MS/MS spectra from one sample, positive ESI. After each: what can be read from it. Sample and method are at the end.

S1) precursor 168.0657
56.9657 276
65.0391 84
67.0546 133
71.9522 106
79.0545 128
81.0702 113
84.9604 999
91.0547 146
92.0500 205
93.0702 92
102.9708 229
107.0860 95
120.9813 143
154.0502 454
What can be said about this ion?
Best ion formula, uncertain: C8H10NO3+. Some main peaks are unassigned, so the spectrum may be mixed. Retention 123 s.

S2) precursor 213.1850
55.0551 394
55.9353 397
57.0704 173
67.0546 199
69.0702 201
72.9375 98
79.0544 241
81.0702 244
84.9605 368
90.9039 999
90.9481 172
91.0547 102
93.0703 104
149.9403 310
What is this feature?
C13H25O2+; most likely C13H24O2 as [M+H]+. No structure assigned. Some main peaks are unassigned, so the spectrum may be mixed. Retention 123 s.

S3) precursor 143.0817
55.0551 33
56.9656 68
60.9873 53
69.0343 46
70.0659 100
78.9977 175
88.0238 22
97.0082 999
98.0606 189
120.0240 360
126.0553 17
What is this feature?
Best ion formula, uncertain: C6H11N2O2+. Some main peaks are unassigned, so the spectrum may be mixed. Retention 126 s.

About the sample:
Mass spectrometer: Thermo-Fisher Q-Orbitrap MS/MS
Preparation in this study: UHPLC-Q-Exactive Orbitrap MS/MS of Chinese medicine extracts.
Study: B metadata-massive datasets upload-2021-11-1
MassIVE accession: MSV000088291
